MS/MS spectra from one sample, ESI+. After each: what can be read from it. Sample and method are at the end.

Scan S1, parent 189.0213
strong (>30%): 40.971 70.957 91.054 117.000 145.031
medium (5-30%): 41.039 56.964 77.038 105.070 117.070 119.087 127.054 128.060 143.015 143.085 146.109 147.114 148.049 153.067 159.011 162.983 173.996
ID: Ion formula probably C7H9O4S+. Some main peaks are unassigned, so the spectrum may be mixed.

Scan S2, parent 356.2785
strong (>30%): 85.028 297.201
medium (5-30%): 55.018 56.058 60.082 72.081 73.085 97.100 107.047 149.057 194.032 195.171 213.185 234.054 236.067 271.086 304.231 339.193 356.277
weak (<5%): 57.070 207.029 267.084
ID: Likely formula C20H37NO4 ([M+H]+, ion C20H38NO4+). Class: Fatty Acyls.
Peaks: 55.018: C3H3O+; 57.070: C4H9+; 60.082: C3H10N+; 72.081: C4H10N+; 85.028: C4H5O2+; 213.185: C13H25O2+; 356.277: precursor

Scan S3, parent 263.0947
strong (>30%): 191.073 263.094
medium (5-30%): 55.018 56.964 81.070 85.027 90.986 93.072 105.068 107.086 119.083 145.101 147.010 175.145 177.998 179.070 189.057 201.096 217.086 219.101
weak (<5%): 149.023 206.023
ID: Candidate ion formulas, none certain: C11H19O5S+ (40% of fragment height). Fragments with one fitting formula: 145.101 C11H13+, 107.086 C8H11+, 81.070 C6H9+, 55.018 C3H3O+.

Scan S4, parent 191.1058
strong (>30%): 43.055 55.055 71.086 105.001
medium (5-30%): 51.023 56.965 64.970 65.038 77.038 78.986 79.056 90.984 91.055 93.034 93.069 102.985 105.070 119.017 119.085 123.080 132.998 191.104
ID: Ion formula probably C12H15O2+.
Peaks: 43.055: C3H7+; 51.023: C4H3+; 55.055: C4H7+; 65.038: C5H5+; 71.086: C5H11+; 77.038: C6H5+; 93.034: C6H5O+ loss of C6H10O; 93.069: C7H9+ loss of C5H6O2; 105.070: C8H9+ loss of C4H6O2; 119.085: C9H11+ loss of C3H4O2; 123.080: C8H11O+ loss of C4H4O
Possible structures for C12H14O2 [M+H]+ (probability): Ligustilide, CCCC=C1OC(=O)C2=C1CCC=C2, p=31%; Prenyl benzoate, CC(C)=CCOC(=O)c1ccccc1, p=5%; none of these, p=64%

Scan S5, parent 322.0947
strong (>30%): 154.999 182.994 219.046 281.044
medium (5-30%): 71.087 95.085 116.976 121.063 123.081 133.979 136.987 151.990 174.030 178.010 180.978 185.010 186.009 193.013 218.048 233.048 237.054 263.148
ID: Fragments with one fitting formula: 95.085 C7H11+.

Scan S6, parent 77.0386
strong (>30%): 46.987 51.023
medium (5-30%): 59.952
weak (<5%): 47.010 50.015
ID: Ion formula probably C6H5+.
Peaks: 51.023: C4H3+ loss of C2H2

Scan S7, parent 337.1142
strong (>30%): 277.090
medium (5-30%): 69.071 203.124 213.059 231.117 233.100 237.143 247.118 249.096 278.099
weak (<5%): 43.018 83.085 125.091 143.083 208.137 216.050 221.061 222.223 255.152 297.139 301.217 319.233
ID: Candidate ion formulas, none certain: C17H16F3N2O2+ (59% of fragment height). Top candidate: [M+H]+ of C17H15F3N2O2. If C17H16F3N2O2+: peaks explained: 278.099 C15H14F2NO2+, 231.117 C15H16FO+, 83.085 C6H11+, 43.018 C2H3O+.

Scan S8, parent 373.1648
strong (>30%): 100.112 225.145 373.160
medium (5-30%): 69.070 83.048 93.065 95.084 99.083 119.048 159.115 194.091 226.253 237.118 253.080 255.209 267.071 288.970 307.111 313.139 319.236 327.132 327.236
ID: Fragments with one fitting formula: 100.112 C6H14N+, 69.070 C5H9+.

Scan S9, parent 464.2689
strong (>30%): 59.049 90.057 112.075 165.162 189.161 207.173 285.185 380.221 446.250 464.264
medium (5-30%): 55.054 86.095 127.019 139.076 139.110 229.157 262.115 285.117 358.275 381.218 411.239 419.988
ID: Fragments with one fitting formula: 139.076 C8H11O2+, 59.049 C3H7O+, 55.054 C4H7+.

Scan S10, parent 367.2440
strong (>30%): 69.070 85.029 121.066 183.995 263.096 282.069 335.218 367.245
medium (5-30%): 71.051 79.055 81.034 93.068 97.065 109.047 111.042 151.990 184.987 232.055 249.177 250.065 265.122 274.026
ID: Neutral losses: CH4O to 335.218. Fragments with one fitting formula: 97.065 C6H9O+, 85.029 C4H5O2+, 81.034 C5H5O+, 69.070 C5H9+.

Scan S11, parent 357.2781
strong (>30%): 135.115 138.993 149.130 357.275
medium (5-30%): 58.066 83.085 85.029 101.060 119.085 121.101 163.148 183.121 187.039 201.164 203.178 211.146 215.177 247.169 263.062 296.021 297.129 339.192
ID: Fragments with one fitting formula: 163.148 C12H19+, 121.101 C9H13+, 119.085 C9H11+, 101.060 C5H9O2+, 83.085 C6H11+, 58.066 C3H8N+.

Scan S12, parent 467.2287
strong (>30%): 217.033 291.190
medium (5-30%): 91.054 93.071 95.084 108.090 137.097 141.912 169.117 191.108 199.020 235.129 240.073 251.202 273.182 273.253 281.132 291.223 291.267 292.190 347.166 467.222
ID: Fragments with one fitting formula: 91.054 C7H7+.

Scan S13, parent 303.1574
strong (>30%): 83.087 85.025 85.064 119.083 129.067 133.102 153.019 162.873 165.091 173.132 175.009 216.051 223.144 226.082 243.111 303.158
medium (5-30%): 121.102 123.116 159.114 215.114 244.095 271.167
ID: Fragments with one fitting formula: 173.132 C13H17+, 133.102 C10H13+.

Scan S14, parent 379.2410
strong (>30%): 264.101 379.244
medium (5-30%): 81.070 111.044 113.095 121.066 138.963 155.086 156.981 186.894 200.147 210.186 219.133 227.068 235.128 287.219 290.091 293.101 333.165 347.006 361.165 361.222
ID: Fragments with one fitting formula: 111.044 C6H7O2+, 81.070 C6H9+.

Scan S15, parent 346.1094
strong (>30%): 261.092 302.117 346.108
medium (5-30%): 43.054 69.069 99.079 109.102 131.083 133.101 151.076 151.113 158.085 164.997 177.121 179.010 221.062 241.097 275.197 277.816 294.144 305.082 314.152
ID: Fragments with one fitting formula: 151.076 C9H11O2+, 133.101 C10H13+, 69.069 C5H9+, 43.054 C3H7+.

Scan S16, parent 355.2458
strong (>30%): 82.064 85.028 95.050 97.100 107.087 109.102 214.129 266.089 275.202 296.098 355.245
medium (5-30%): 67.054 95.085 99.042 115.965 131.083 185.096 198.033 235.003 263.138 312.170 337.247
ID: Fragments with one fitting formula: 109.102 C8H13+, 95.085 C7H11+, 95.050 C6H7O+, 85.028 C4H5O2+, 67.054 C5H7+.

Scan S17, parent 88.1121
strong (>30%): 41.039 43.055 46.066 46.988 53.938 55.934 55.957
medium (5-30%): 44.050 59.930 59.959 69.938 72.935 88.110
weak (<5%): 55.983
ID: Likely formula C5H13N ([M+H]+, ion C5H14N+). Class: Organonitrogen compounds.
Peaks: 41.039: C3H5+ loss of C2H9N; 43.055: C3H7+ loss of C2H7N; 44.050: C2H6N+ loss of C3H8; 46.066: C2H8N+ loss of C3H6
Possible structures for C5H13N [M+H]+ (probability): N-ethylpropan-2-amine, CCNC(C)C, p=6%; N,N-dimethylpropan-1-amine, CCCN(C)C, p=5%; none of these, p=89%

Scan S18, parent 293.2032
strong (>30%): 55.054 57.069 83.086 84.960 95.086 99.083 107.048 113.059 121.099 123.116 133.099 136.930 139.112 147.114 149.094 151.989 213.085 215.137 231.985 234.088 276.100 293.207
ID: Fragments with one fitting formula: 123.116 C9H15+, 95.086 C7H11+, 83.086 C6H11+, 57.069 C4H9+, 55.054 C4H7+.

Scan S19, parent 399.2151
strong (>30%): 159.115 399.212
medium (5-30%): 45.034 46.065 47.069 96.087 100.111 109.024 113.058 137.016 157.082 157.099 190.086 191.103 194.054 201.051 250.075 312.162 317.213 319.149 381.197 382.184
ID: Fragments with one fitting formula: 46.065 C2H8N+.

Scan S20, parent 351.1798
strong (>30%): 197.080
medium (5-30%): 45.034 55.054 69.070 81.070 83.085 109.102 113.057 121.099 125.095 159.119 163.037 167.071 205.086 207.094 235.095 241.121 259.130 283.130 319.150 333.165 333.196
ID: Ion formula probably C19H27O6+.

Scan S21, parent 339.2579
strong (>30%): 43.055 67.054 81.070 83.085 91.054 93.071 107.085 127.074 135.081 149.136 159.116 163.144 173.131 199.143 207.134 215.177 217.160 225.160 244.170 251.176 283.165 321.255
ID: Fragments with one fitting formula: 135.081 C9H11O+, 107.085 C8H11+, 91.054 C7H7+, 83.085 C6H11+, 81.070 C6H9+, 67.054 C5H7+.

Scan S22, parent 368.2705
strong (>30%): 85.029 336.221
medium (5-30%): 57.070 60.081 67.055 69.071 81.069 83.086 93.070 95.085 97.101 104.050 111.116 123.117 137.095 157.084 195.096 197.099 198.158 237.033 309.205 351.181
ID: Candidate ion formulas, none certain: C21H39NO2P+ (63% of fragment height). Fragments with one fitting formula: 123.117 C9H15+, 104.050 C7H6N+, 97.101 C7H13+, 95.085 C7H11+, 93.070 C7H9+, 85.029 C4H5O2+, 83.086 C6H11+, 67.055 C5H7+, 60.081 C3H10N+, 57.070 C4H9+.

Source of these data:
Organism: Homo sapiens
MS platform: 6545 Q-TOF LC/MS
Dataset: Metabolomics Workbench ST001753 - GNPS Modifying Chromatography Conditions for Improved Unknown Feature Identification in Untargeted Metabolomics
